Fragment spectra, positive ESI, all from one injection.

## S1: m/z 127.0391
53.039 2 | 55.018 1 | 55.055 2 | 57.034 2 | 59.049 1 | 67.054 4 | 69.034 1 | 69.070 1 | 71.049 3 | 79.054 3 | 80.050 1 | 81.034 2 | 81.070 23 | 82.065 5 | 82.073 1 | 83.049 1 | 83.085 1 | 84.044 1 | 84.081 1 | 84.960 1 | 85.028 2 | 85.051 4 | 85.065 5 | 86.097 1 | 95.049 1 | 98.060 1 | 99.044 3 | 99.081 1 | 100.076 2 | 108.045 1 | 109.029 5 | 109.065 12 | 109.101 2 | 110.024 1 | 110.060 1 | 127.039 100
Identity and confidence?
Composition C6H7O3+; not identified further. RT 2.8 min.

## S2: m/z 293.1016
58.065 10 | 69.034 3 | 81.070 6 (C6H9+) | 84.081 3 | 94.065 4 | 95.049 3 | 102.091 3 | 109.065 3 | 123.117 9 | 137.060 6 (C8H9O2+) | 145.050 3 | 171.125 18 | 193.139 3 | 198.067 3 | 201.091 7 (C13H13O2+) | 202.108 9 | 203.107 3 | 211.076 4 | 213.091 6 (C14H13O2+) | 229.039 3 | 229.087 20 (C14H13O3+) | 231.101 5 (C14H15O3+) | 239.070 7 (C15H11O3+) | 246.133 3 | 247.099 3 | 249.073 6 | 257.081 100 (C15H13O4+) | 258.084 8 | 258.171 4 | 269.034 3 | 270.042 8 | 275.091 31 (C15H15O5+) | 275.200 4 | 276.095 3 | 288.053 10 | 293.100 18 (C15H17O6+ (precursor))
Identity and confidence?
Likely Altenuene, COc1cc(O)c2c(c1)C1=CC(O)C(O)CC1(C)OC2=O (C15H16O6, [M+H]+). (p = 0.74). RT 2.8 min.
Structure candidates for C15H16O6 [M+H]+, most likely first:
  Altenuene, COc1cc(O)c2c(c1)C1=CC(O)C(O)CC1(C)OC2=O, p=0.74
  something else, p=0.26

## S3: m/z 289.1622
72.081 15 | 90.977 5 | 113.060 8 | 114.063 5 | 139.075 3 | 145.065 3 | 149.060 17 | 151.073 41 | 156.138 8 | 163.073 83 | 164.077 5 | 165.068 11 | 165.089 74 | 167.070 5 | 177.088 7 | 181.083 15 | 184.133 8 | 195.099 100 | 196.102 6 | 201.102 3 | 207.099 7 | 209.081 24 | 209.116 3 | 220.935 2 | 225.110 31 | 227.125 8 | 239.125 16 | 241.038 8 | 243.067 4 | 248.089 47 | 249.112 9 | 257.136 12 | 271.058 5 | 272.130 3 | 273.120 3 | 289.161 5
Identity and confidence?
Ion C10H21N6O4+, likely [M+H]+ of C10H20N6O4; structure open. RT 2.8 min.

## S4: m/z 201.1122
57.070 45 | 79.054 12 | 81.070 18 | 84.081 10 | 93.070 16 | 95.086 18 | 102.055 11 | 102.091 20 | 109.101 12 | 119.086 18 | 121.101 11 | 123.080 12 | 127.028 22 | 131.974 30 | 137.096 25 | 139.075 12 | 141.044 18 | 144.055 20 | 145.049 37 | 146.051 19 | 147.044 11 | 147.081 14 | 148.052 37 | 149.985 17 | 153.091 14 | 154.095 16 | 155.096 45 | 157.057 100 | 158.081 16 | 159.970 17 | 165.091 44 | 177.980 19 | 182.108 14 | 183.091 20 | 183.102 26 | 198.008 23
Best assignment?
Neutral losses: H2O to 183.102, 2 H2O to 165.091, C4H8 to 145.049, CH2O2 + H2O to 137.096. Low-mass fragments fit 158.081 C7H12NO3+, 137.096 C9H13O+, 123.080 C8H11O+, 121.101 C9H13+, 109.101 C8H13+, 95.086 C7H11+, 93.070 C7H9+, 84.081 C5H10N+, 81.070 C6H9+, 79.054 C6H7+, 57.070 C4H9+. RT 2.8 min.

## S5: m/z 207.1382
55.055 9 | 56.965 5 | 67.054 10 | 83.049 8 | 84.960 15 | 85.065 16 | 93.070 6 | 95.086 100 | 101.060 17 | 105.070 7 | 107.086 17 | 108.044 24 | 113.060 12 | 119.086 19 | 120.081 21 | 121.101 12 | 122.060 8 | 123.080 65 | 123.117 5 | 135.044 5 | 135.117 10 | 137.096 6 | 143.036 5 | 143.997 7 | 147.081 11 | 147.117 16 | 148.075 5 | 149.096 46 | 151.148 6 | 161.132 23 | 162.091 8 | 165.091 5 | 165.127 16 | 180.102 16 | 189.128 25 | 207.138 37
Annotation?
Neutral losses: H2O to 189.128, C2H2O to 165.127, CH2O2 to 161.132, C2H4O2 to 147.117. Tentative formulas, best first: C13H19O2+ (score 0.89, explains 81%). If C13H19O2+: fragment formulas: 189.128 C13H17O+, 165.127 C11H17O+, 165.091 C10H13O2+, 161.132 C12H17+, 151.148 C11H19+, 149.096 C10H13O+, 147.117 C11H15+, 147.081 C10H11O+, 137.096 C9H13O+, 135.117 C10H15+, 135.044 C8H7O2+, 123.117 C9H15+, 123.080 C8H11O+, 121.101 C9H13+, 119.086 C9H11+, 113.060 C6H9O2+, 107.086 C8H11+, 105.070 C8H9+, 101.060 C5H9O2+, 95.086 C7H11+, 93.070 C7H9+, 85.065 C5H9O+, 83.049 C5H7O+, 67.054 C5H7+, 55.055 C4H7+. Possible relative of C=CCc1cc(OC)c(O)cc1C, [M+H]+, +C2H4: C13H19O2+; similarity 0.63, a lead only. RT 2.8 min.

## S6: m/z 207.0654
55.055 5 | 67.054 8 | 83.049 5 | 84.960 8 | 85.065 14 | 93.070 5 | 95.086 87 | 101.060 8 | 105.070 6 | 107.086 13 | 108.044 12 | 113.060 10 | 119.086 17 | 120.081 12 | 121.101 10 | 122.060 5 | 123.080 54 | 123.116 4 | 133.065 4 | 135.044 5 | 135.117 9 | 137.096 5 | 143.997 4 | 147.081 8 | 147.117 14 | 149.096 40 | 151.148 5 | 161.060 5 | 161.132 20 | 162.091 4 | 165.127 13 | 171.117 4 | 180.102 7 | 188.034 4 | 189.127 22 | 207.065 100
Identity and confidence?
Low-mass fragments fit 119.086 C9H11+, 113.060 C6H9O2+, 105.070 C8H9+, 101.060 C5H9O2+, 93.070 C7H9+, 85.065 C5H9O+, 83.049 C5H7O+, 67.054 C5H7+, 55.055 C4H7+. RT 2.8 min.

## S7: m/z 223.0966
58.065 14 | 72.937 10 | 81.070 12 (C6H9+) | 93.070 12 (C7H9+) | 95.086 10 (C7H11+) | 113.964 62 | 119.049 12 (C8H7O+) | 126.115 13 | 131.974 36 | 135.044 17 (C8H7O2+) | 135.081 17 (C9H11O+) | 137.060 62 (C8H9O2+) | 139.075 9 (C8H11O2+) | 141.959 68 | 145.065 10 (C10H9O+) | 147.044 25 (C9H7O2+) | 149.023 51 (C8H5O3+) | 149.060 44 (C9H9O2+) | 149.096 13 (C10H13O+) | 153.091 17 (C9H13O2+) | 155.975 14 | 159.080 17 (C11H11O+) | 159.969 100 | 163.039 10 (C9H7O3+) | 163.075 16 (C10H11O2+) | 163.087 19 | 177.091 48 (C11H13O2+) | 177.127 10 | 178.123 20 | 181.086 73 (C10H13O3+) | 182.985 16 | 183.102 10 | 187.075 16 (C12H11O2+) | 200.972 16 | 205.086 69 (C12H13O3+) | 223.096 97 (C12H15O4+ (precursor))
Which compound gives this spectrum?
Ion C12H15O4+, likely [M+H]+ of C12H14O4; structure open. (p = 0.96). RT 2.8 min.

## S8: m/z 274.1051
80.026 4 (C5H4O+•) | 81.070 4 (C6H9+) | 93.070 2 (C7H9+) | 94.065 3 (C6H8N+) | 95.085 2 (C7H11+) | 102.091 5 (C5H12NO+) | 120.058 16 (C8H8O+•) | 123.117 8 (C9H15+) | 137.060 2 (C8H9O2+) | 139.075 2 (C8H11O2+) | 145.050 2 (C6H9O4+) | 146.117 5 | 149.060 3 (C9H9O2+) | 151.073 16 (C7H12NaO2+) | 152.071 4 (C8H10NO2+) | 163.073 11 (C8H12NaO2+) | 165.090 5 (C10H13O2+) | 167.070 2 (C9H11O3+) | 181.083 8 (C8H14NaO3+) | 195.099 6 | 201.091 2 (C13H13O2+) | 209.081 2 (C11H13O4+) | 213.109 2 | 225.109 2 | 227.070 2 | 229.086 2 | 233.078 29 (C11H14NaO4+) | 234.082 2 | 241.049 2 | 255.064 3 | 256.067 2 | 256.097 2 | 257.081 11 | 258.052 4 | 259.057 2 | 274.106 100 (C13H17NNaO4+ (precursor))
Identity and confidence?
Best ion formula, uncertain: C13H17NNaO4+. This scan alone may not settle the call. (p = 0.80). RT 2.8 min.

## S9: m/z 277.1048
81.070 3 | 86.097 3 | 93.070 3 | 95.086 2 | 107.086 2 | 120.081 2 | 121.101 2 | 123.117 2 | 135.117 2 | 136.076 3 | 163.148 2 | 203.070 4 (C12H11O3+) | 231.065 9 | 233.079 88 (C11H14NaO4+) | 234.082 5 | 259.060 11 | 277.104 100 (C13H18NaO5+ (precursor))
What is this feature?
Best ion formula, uncertain: C13H18NaO5+. (p = 0.51). RT 2.8 min.

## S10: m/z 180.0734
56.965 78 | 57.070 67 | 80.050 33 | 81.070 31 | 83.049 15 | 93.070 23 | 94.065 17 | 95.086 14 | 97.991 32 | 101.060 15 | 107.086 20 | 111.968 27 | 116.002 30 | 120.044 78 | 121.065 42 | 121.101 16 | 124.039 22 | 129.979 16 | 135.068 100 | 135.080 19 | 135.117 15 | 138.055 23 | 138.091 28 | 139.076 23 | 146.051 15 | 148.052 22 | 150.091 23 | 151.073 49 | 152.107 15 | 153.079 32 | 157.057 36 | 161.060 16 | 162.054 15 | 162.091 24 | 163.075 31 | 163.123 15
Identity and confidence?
Low-mass fragments fit 107.086 C8H11+, 101.060 C5H9O2+, 83.049 C5H7O+, 80.050 C5H6N+, 57.070 C4H9+. RT 2.8 min.

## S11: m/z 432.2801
87.044 4 (C4H7O2+) | 89.060 100 (C4H9O2+) | 90.063 2 | 107.070 2 | 133.086 56 (C6H13O3+) | 134.090 3 | 169.050 3 | 177.112 15 (C8H17O4+) | 221.139 2 | 271.206 2 | 415.254 19 (C18H39O10+) | 416.258 2
Identity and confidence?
Likely Nonaethylene glycol, OCCOCCOCCOCCOCCOCCOCCOCCOCCO (C18H38O10, [M+NH4]+). (p = 0.88). RT 2.9 min.
Structure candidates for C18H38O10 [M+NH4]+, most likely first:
  Nonaethylene glycol, OCCOCCOCCOCCOCCOCCOCCOCCOCCO, p=0.88
  something else, p=0.12

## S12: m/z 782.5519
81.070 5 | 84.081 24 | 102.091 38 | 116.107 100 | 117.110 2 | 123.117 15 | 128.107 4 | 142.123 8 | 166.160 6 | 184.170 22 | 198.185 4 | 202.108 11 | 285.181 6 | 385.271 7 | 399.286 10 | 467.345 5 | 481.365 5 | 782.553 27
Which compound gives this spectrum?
Low-mass fragments fit 166.160 C11H20N+, 142.123 C8H16NO+, 123.117 C9H15+, 116.107 C6H14NO+, 102.091 C5H12NO+, 84.081 C5H10N+. Commonly read as 84.081 (lysine or pipecolate immonium), though other structures fit. RT 2.9 min.

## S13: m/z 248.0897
57.070 9 (C4H9+) | 58.066 7 (C3H8N+) | 69.070 5 (C5H9+) | 81.070 9 (C6H9+) | 93.070 6 (C7H9+) | 95.086 10 (C7H11+) | 106.086 39 (C4H12NO2+) | 107.010 5 (C4H4NaO2+) | 107.086 6 (C8H11+) | 109.101 6 (C8H13+) | 111.055 8 | 114.091 5 (C6H12NO+) | 116.107 6 | 119.086 5 (C9H11+) | 121.102 6 (C9H13+) | 123.117 9 (C9H15+) | 124.074 11 (C5H11NNaO+) | 130.065 6 (C9H8N+) | 145.101 6 | 149.096 5 (C10H13O+) | 152.071 6 (C8H10NO2+) | 159.117 5 | 160.076 6 (C10H10NO+) | 161.012 5 | 187.148 4 | 188.070 6 (C11H10NO2+) | 193.098 10 | 205.101 8 | 207.065 19 (C11H11O4+) | 207.138 6 | 208.095 24 | 217.081 6 | 230.116 6 | 231.088 100 (C11H14NNaO3+•) | 232.091 6 | 248.090 65 (C11H15NNaO4+ (precursor))
What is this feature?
Best ion formula, uncertain: C11H15NNaO4+. (p = 0.83). RT 2.9 min.

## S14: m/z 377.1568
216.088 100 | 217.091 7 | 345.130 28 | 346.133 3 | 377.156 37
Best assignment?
Neutral losses: CH4O to 345.130. Tentative formulas, best first: C16H29N2O4S2+ (score 0.36, explains 93%). RT 2.9 min.

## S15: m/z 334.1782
80.026 3 | 81.070 4 (C6H9+) | 115.039 3 | 120.058 100 (C5H11ClN+) | 121.060 2 | 123.117 18 (C9H15+) | 146.073 3 | 270.042 6 | 288.053 5 | 293.058 8 | 334.178 21 (C16H29ClNO4+ (precursor))
Annotation?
Ion C16H29ClNO4+, likely [M+H]+ of C16H28ClNO4; structure open. (p = 0.76). RT 2.9 min.
Structure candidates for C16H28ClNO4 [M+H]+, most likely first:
  CC1(C)CC(OC(=O)CCCC(=O)O)CC(C)(C)N1CCCl (in silico), p=0.14
  something else, p=0.86

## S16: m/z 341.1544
187.070 3 | 217.081 65 (C6H11N5O4+•) | 218.084 3 | 249.107 92 (C8H14N6NaO2+) | 250.110 5 | 279.118 100 (C9H16N6NaO3+) | 280.120 7 | 293.133 4 (C10H18N6NaO3+) | 341.154 3 (C11H22N6NaO5+ (precursor))
What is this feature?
Ion C11H22N6NaO5+, likely [M+Na]+ of C11H22N6O5; structure open. (p = 0.77). RT 2.9 min.
Structure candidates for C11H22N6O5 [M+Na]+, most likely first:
  COCNc1nc(N(CO)COC)nc(N(CO)COC)n1, p=0.20
  COCN(CO)c1nc(NCO)nc(N(COC)COC)n1, p=0.17
  something else, p=0.63

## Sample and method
Organism listed for the study: Alternaria
Mass spectrometer: Q Exactive
Time: 3 weeks
Material: fungal culture extract
Method: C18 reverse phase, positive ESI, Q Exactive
Extract: ethyl acetate
Study: Chemical and Genetic Fungal Diversity
Tags: LCMS, ALTERNARIA
Accession: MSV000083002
